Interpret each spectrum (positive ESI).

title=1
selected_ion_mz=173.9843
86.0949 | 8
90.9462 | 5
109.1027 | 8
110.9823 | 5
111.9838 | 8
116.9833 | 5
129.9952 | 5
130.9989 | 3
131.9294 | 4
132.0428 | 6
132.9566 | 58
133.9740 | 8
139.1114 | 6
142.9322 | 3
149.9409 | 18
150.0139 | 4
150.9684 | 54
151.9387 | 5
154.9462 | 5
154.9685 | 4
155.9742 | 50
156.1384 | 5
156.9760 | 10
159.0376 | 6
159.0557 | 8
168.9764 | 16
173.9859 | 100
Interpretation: Reads as inorganic or metal-containing ion. Retention time: 1.4 min.

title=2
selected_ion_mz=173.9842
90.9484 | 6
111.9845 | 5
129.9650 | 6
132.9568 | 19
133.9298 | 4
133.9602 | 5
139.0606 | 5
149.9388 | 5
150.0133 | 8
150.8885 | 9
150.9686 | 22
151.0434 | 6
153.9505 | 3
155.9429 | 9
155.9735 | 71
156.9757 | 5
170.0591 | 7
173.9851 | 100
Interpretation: Reads as inorganic or metal-containing ion. Retention time: 1.5 min.

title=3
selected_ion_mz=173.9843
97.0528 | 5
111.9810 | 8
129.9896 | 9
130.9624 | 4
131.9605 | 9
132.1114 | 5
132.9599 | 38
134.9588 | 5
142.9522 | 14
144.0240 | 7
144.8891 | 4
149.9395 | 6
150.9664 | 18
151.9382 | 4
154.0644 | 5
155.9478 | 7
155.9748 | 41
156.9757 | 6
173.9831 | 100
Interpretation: Reads as inorganic or metal-containing ion. Retention time: 1.5 min.

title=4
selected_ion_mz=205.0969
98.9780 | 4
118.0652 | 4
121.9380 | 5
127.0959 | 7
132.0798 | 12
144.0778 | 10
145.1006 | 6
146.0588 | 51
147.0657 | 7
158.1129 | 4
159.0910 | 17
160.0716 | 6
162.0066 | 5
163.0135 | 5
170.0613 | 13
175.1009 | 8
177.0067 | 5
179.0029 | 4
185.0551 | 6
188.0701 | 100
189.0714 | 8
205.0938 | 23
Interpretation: Likely Tryptophan, NC(Cc1c[nH]c2ccccc12)C(=O)O (C11H12N2O2, [M+H]+). Class: Indoles and derivatives. This scan alone may not settle the call. Retention time: 1.6 min.
Structure candidates for C11H12N2O2 [M+H]+, most likely first: Tryptophan, NC(Cc1c[nH]c2ccccc12)C(=O)O: 0.87; not listed: 0.13
Fragment ions: 118.0652 C8H8N+ (piece *c1c[nH]c2ccccc12); 132.0798 C9H10N+ (piece *Cc1c[nH]c2ccccc12); 146.0588 C9H8NO+; 159.0910 C10H11N2+ tryptophan immonium; 188.0701 C11H10NO2+

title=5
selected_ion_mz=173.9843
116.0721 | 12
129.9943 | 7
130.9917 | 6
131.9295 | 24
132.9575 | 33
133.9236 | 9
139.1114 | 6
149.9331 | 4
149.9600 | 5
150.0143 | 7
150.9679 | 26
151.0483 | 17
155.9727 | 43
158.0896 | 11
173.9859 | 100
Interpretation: Best ion formula, uncertain: C5H4NO4S+. This scan alone may not settle the call. Retention time: 1.6 min.

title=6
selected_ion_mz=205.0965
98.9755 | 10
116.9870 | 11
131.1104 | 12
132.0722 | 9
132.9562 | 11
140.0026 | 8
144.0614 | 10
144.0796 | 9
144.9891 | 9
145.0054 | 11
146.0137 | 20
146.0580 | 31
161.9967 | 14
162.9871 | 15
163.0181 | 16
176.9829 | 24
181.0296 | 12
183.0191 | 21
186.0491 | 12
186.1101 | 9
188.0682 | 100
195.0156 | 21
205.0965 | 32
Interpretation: C11H13N2O2+; most likely C11H12N2O2 as [M+H]+. No structure assigned. Much of the strong signal is not assigned to this ion. Retention time: 1.5 min.

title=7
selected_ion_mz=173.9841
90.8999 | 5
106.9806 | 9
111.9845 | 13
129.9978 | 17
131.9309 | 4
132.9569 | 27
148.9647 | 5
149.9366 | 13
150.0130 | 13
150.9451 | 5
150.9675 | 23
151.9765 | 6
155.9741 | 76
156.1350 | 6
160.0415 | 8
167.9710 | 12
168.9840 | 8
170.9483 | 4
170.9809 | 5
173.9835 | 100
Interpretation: Reads as inorganic or metal-containing ion. Retention time: 1.5 min.

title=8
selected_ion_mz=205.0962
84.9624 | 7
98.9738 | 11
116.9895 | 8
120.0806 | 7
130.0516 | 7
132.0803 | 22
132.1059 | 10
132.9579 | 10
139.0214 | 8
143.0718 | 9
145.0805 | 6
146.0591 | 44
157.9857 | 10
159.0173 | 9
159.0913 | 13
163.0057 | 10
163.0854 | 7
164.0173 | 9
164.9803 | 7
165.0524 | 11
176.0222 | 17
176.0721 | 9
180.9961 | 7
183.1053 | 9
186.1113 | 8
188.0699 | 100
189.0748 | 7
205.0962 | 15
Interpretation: C11H13N2O2+; most likely C11H12N2O2 as [M+H]+. No structure assigned. Retention time: 1.5 min.
Structure candidates for C11H12N2O2 [M+H]+, most likely first: Tryptophan, NC(Cc1c[nH]c2ccccc12)C(=O)O: 0.26; 2-(1H-indol-3-ylmethylamino)acetic acid, O=C(O)CNCc1c[nH]c2ccccc12: 0.03; not listed: 0.71
Fragment ions: 120.0806 C8H10N+; 132.0803 C9H10N+; 146.0591 C9H8NO+; 159.0913 C10H11N2+; 163.0854 C9H11N2O+; 188.0699 C11H10NO2+; 205.0962 C11H13N2O2+ (precursor)

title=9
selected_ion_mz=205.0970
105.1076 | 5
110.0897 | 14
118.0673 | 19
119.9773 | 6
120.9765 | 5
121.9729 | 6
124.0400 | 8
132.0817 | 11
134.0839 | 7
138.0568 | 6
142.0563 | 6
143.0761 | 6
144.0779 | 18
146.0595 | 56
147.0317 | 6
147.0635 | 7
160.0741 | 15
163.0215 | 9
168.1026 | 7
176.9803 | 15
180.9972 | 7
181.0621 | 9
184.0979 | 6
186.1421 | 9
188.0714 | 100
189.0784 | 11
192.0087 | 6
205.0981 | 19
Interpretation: C11H13N2O2+; most likely C11H12N2O2 as [M+H]+. No structure assigned. Retention time: 1.6 min.

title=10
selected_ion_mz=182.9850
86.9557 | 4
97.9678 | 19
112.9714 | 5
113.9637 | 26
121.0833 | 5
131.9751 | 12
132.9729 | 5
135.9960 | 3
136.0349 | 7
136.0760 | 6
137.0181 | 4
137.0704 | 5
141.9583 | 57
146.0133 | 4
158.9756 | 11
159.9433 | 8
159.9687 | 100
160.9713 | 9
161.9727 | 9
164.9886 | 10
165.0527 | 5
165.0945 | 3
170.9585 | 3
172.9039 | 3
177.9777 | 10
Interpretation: Reads as inorganic or metal-containing ion. Retention time: 1.4 min.

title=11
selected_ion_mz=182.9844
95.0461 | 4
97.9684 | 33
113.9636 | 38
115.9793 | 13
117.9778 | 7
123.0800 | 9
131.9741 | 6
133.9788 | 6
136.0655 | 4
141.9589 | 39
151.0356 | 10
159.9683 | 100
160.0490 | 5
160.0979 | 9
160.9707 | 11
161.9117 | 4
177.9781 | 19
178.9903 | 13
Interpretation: Reads as inorganic or metal-containing ion. Retention time: 1.5 min.

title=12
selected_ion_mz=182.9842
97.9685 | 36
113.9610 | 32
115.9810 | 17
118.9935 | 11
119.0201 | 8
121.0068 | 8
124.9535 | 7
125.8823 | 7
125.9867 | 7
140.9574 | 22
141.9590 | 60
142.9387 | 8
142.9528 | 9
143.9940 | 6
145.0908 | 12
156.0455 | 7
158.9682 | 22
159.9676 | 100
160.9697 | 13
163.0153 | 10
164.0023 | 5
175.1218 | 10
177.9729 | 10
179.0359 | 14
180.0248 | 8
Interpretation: Reads as inorganic or metal-containing ion. Retention time: 1.6 min.

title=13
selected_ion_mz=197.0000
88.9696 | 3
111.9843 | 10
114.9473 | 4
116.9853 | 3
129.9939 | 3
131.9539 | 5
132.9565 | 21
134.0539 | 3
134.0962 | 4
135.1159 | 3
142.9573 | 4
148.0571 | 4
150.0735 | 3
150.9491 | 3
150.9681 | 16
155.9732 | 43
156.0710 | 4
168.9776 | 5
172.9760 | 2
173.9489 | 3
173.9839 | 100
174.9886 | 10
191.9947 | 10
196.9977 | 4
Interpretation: Reads as inorganic or metal-containing ion. Retention time: 1.6 min.

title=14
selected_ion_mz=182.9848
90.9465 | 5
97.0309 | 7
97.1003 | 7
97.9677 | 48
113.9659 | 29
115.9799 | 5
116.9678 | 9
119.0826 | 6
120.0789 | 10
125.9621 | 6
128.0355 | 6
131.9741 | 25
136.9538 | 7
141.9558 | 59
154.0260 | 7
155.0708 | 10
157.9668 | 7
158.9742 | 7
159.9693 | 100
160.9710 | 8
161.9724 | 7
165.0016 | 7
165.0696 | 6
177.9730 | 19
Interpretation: Reads as inorganic or metal-containing ion. Retention time: 1.6 min.

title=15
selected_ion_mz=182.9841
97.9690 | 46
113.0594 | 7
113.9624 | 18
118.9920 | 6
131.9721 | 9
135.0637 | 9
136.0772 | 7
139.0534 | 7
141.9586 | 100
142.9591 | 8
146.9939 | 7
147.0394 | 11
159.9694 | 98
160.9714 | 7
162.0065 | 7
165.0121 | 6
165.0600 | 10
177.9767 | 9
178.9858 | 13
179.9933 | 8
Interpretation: Reads as inorganic or metal-containing ion. Retention time: 1.5 min.

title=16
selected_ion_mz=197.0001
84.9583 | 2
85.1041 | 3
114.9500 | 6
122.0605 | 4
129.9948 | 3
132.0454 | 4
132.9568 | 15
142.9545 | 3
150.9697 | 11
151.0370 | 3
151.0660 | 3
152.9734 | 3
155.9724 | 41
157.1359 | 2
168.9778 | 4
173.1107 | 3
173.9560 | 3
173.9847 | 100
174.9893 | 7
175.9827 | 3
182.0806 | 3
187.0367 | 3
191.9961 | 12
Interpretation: Reads as inorganic or metal-containing ion. Retention time: 1.6 min.

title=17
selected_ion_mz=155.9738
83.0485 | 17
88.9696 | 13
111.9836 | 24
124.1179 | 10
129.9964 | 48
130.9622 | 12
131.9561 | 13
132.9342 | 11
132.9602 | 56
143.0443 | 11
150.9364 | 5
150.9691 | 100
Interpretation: Reads as inorganic or metal-containing ion. Retention time: 1.6 min.

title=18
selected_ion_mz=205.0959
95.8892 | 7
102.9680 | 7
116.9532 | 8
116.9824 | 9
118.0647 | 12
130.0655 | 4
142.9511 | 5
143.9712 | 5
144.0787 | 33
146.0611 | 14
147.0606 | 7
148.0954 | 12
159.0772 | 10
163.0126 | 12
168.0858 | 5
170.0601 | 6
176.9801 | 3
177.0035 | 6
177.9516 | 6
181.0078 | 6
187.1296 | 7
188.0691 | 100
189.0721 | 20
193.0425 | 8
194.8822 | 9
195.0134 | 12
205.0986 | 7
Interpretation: Best ion formula, uncertain: C11H13N2O2+. Retention time: 1.5 min.
Structure candidates for C11H12N2O2 [M+H]+, most likely first: 2-(1H-indol-3-ylmethylamino)acetic acid, O=C(O)CNCc1c[nH]c2ccccc12: 0.41; not listed: 0.59
Fragment ions: 118.0647 C8H8N+; 170.0601 C11H8NO+; 188.0691 C11H10NO2+; 205.0986 C11H13N2O2+ (precursor)

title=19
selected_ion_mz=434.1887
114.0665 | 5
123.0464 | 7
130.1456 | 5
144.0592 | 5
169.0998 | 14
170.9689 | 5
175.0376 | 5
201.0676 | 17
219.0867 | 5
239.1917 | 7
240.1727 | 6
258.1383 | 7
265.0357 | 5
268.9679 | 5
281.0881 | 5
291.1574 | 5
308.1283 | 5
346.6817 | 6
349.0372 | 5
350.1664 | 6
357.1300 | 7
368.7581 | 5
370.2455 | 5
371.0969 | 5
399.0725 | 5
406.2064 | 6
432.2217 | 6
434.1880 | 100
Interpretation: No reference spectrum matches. No formula scored well. By mass alone: 169.0998 C13H13+. Retention time: 1.5 min.

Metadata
Organism: Mus musculus
Instrument: maXis
Health: autism spectrum disorder model
Data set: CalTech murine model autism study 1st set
